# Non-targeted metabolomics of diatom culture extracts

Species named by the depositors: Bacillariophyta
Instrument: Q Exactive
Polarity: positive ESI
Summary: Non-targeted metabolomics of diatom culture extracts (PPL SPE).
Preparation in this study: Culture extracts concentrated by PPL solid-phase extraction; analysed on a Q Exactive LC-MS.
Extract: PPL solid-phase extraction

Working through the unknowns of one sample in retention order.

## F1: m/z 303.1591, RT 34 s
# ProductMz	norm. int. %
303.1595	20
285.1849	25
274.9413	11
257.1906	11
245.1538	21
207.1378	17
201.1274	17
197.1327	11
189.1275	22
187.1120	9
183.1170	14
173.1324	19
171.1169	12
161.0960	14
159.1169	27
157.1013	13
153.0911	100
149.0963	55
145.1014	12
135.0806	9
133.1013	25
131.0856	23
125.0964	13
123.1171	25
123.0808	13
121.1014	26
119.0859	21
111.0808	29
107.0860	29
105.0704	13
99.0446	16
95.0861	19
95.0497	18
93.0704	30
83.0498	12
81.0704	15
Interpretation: Precursor loses C5H8O4 to 171.1169, C6H10O4 to 157.1013. Best ion formula, uncertain: C18H23O4+. The call may need more than this one scan. Confidence 0.67.

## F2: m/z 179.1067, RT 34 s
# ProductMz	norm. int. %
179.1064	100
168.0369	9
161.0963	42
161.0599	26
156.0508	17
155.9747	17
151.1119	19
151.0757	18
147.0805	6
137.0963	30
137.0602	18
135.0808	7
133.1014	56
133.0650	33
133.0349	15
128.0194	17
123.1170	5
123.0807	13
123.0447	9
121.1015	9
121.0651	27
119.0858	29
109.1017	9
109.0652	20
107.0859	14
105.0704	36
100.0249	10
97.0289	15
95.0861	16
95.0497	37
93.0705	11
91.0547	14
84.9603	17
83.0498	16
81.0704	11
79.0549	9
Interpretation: Precursor loses H2O to 161.0963, C2H2O to 137.0963, C2H6O to 133.0650, C2H4O2 to 119.0858. Ion C11H15O2+, likely [M+H]+ of C11H14O2; structure open. Confidence 0.74.
Possible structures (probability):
  Loliolide, CC1(C)CC(O)CC2(C)OC(=O)C=C12 as [M+H-H2O]+ 19%
  4a,7-dimethyl-6,8a-dihydro-5H-chromen-2-one, CC1=CC2OC(=O)C=CC2(C)CC1 as [M+H]+ 4%
  other 77%

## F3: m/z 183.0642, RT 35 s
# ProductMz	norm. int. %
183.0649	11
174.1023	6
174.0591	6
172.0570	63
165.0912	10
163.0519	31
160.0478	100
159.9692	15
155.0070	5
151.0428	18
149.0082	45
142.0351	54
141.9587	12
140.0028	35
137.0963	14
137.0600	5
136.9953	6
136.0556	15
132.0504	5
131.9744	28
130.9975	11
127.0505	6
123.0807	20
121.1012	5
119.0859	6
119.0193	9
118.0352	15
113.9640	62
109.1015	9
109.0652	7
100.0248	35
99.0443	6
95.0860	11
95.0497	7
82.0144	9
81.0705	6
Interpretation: By mass alone: 127.0505 C5H7N2O2+, 109.0652 C7H9O+, 99.0443 C5H7O2+, 95.0860 C7H11+, 95.0497 C6H7O+.

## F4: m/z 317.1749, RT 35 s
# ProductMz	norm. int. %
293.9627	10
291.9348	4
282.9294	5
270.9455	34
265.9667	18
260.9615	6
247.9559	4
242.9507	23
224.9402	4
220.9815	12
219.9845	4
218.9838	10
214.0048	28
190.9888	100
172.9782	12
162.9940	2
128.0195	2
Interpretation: The ion is C19H25O4+. A better scan would help confirm this. Some main peaks are unassigned, so the spectrum may be mixed.

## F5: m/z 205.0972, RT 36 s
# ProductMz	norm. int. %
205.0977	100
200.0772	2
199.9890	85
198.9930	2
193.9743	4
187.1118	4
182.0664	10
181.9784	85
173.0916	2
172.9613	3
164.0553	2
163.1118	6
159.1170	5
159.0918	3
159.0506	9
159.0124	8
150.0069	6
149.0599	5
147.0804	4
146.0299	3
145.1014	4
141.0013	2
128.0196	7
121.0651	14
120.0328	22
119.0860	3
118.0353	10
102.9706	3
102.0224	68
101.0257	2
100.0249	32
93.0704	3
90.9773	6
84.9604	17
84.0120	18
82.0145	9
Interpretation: Ion C11H13N2O2+, likely [M+H]+ of C11H12N2O2; structure open. Some main peaks are unassigned, so the spectrum may be mixed.

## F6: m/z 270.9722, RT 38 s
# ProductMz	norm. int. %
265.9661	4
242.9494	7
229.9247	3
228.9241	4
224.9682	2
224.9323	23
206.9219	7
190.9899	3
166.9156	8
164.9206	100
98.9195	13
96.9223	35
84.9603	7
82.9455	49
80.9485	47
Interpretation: Reads as inorganic or metal-containing ion. Confidence 0.80.

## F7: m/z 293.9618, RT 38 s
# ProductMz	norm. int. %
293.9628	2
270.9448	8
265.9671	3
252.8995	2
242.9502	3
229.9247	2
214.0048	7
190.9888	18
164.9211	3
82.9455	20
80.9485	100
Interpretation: Reads as inorganic or metal-containing ion. Confidence 0.80.

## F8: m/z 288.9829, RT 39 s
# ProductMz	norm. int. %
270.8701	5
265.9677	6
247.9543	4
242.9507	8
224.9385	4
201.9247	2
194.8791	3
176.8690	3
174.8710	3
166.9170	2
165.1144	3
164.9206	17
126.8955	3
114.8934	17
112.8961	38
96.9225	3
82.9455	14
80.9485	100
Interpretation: Reads as inorganic or metal-containing ion. Confidence 0.80.

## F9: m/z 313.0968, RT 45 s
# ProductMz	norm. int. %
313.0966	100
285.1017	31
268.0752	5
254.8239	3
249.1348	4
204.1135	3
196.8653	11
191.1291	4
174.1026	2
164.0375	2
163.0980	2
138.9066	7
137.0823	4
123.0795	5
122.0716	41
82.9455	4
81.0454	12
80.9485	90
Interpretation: Precursor loses CO to 285.1017. By mass alone: 122.0716 C6H8N3+.

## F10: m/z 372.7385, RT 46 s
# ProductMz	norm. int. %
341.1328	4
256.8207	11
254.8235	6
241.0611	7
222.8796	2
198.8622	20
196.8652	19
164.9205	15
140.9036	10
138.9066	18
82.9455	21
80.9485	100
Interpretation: Reads as inorganic or metal-containing ion. Confidence 0.80.

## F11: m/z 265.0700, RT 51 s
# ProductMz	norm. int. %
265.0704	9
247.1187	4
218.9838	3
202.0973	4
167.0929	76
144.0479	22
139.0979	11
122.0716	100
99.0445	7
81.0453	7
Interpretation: The ion is C12H10N4NaO2+. Another ion of the same compound would help confirm this.

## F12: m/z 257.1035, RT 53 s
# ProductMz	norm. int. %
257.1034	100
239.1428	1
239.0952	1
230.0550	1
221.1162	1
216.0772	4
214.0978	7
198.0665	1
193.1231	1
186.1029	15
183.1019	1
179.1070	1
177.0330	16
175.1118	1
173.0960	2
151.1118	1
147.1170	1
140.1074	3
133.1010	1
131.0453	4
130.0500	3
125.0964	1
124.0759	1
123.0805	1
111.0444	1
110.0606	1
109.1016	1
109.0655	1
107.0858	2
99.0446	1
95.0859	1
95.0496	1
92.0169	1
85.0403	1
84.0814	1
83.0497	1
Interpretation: Precursor loses HNCO to 214.0978. Ion C13H13N4O2+, likely [M+H]+ of C13H12N4O2; structure open. Class: Pteridines and derivatives. Confidence 0.77.
Possible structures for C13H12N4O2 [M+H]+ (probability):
  Lumiflavin, Cc1cc2nc3c(O)nc(=O)nc-3n(C)c2cc1C 50%
  other 50%

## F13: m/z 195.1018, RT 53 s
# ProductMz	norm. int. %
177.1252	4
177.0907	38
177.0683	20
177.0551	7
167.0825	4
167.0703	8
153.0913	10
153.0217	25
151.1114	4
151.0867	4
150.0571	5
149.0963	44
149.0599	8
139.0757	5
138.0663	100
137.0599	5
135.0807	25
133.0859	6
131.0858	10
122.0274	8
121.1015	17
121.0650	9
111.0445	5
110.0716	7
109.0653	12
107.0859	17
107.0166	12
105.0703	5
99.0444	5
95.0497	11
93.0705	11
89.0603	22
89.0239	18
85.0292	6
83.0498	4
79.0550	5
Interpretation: Precursor loses H2O to 177.0907, CH2O2 + H2O to 131.0858. The ion is C11H15O3+. Confidence 0.99.

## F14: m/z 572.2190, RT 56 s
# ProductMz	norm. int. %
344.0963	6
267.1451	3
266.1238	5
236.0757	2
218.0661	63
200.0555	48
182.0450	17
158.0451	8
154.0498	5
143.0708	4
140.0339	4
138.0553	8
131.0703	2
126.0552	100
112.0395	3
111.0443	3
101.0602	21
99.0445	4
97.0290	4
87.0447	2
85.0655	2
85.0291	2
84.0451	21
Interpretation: Best ion formula, uncertain: C22H38NO16+. Confidence 0.89.

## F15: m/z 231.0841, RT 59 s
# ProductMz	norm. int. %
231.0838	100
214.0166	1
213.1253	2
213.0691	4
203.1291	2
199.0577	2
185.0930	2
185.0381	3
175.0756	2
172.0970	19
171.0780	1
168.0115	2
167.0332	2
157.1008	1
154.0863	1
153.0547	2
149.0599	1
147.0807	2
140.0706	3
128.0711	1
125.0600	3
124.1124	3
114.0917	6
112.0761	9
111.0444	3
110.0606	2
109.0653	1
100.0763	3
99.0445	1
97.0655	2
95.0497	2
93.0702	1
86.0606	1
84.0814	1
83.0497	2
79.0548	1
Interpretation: Precursor loses CH4O to 199.0577. Best ion formula, uncertain: C8H16NaO6+. The call may need more than this one scan.
